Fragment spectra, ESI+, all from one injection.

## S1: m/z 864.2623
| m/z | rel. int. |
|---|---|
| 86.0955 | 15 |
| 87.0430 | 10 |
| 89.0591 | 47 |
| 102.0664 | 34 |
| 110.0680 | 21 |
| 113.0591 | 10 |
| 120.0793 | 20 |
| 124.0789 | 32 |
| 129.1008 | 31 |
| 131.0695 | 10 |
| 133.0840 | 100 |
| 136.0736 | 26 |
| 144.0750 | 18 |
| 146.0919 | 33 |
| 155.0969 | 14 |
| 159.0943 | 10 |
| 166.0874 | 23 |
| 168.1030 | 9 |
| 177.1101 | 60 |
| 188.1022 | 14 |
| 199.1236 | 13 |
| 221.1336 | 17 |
Small ions: 144.0750 C5H10N3O2+, 131.0695 C6H11O3+, 113.0591 C6H9O2+, 89.0591 C4H9O2+, 87.0430 C4H7O2+, 86.0955 C5H12N+. Retention 4.8 min.

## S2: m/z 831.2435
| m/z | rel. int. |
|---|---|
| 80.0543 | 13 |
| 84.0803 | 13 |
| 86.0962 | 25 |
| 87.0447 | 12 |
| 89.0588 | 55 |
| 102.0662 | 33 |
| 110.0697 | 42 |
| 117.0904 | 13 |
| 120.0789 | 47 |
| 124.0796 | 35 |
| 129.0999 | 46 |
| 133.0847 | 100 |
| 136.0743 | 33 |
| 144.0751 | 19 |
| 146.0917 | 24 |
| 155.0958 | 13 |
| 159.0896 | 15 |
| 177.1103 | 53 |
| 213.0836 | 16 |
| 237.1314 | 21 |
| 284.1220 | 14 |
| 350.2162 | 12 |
Small ions: 159.0896 C10H11N2+, 144.0751 C5H10N3O2+, 133.0847 C6H13O3+, 117.0904 C6H13O2+, 110.0697 C5H8N3+, 89.0588 C4H9O2+, 86.0962 C5H12N+, 84.0803 C5H10N+. Retention 4.8 min.

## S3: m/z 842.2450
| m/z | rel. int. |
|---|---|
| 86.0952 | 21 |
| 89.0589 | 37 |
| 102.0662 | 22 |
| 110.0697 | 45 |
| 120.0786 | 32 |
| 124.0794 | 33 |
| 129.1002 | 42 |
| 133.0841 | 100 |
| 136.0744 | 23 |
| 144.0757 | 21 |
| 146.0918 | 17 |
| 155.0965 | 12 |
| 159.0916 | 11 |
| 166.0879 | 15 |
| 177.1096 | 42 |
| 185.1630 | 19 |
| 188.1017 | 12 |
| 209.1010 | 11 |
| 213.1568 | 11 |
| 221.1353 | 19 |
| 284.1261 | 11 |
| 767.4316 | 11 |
Small ions: 110.0697 C5H8N3+, 89.0589 C4H9O2+, 86.0952 C5H12N+. Retention 4.8 min.

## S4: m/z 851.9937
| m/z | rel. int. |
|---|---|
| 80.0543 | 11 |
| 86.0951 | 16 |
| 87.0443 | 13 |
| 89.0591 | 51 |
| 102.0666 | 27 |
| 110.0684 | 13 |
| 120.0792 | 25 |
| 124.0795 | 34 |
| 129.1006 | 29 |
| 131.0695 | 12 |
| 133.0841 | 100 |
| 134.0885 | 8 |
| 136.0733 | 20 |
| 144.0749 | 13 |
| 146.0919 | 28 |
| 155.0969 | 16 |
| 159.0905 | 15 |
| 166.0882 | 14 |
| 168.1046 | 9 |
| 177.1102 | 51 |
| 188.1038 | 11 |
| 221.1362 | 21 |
Small ions: 159.0905 C10H11N2+, 144.0749 C5H10N3O2+, 131.0695 C6H11O3+, 89.0591 C4H9O2+, 86.0951 C5H12N+. Retention 4.8 min.

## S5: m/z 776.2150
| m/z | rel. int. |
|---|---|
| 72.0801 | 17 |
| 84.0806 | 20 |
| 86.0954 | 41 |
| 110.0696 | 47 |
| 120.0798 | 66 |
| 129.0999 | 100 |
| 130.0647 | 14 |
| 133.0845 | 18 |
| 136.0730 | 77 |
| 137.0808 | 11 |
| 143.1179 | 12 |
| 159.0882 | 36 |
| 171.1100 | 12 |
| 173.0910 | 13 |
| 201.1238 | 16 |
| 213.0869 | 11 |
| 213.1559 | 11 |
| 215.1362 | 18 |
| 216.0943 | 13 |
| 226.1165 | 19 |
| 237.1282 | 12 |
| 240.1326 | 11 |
Small ions: 137.0808 C6H9N4+, 133.0845 C6H13O3+, 110.0696 C5H8N3+, 86.0954 C5H12N+, 72.0801 C4H10N+. Retention 4.8 min.

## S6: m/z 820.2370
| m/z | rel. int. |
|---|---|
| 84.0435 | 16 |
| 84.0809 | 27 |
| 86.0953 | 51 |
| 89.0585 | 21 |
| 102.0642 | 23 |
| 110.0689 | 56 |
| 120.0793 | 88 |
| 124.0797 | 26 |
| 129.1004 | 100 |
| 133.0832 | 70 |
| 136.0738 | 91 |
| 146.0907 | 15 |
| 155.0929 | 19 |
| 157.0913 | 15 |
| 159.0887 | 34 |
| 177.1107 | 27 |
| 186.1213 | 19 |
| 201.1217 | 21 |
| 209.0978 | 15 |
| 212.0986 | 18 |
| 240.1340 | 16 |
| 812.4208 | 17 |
Small ions: 146.0907 C5H12N3O2+, 89.0585 C4H9O2+, 86.0953 C5H12N+, 84.0435 C4H6NO+. Retention 4.8 min.

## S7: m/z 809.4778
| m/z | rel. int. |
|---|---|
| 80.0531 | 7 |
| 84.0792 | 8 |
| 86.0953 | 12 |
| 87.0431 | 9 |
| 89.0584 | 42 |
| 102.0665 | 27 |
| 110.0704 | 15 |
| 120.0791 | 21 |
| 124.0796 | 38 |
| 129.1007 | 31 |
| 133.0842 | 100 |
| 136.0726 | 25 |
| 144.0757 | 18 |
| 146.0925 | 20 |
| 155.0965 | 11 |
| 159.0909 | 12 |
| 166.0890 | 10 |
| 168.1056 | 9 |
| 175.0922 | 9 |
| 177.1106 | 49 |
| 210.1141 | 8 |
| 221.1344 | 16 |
Small ions: 110.0704 C5H8N3+, 89.0584 C4H9O2+, 87.0431 C4H7O2+, 86.0953 C5H12N+. Retention 4.8 min.

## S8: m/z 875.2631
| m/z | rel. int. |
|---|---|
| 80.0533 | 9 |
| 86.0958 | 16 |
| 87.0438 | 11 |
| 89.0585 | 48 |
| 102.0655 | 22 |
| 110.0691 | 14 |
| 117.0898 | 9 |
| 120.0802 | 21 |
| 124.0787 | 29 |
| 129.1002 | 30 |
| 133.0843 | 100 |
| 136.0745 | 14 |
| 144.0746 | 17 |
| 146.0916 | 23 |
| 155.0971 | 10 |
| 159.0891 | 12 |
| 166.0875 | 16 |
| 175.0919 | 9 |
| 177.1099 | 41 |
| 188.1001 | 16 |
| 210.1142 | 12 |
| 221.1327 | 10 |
Small ions: 144.0746 C5H10N3O2+, 133.0843 C6H13O3+, 117.0898 C6H13O2+, 89.0585 C4H9O2+, 87.0438 C4H7O2+, 86.0958 C5H12N+. Retention 4.8 min.

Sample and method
Organism or sample type: Homo sapiens
MS platform: impact
Sample metadata: material: intestinal biopsy; clinical group: inflammatory bowel disease
Keywords: IBD, Biopsy, GNPS, metabolomics
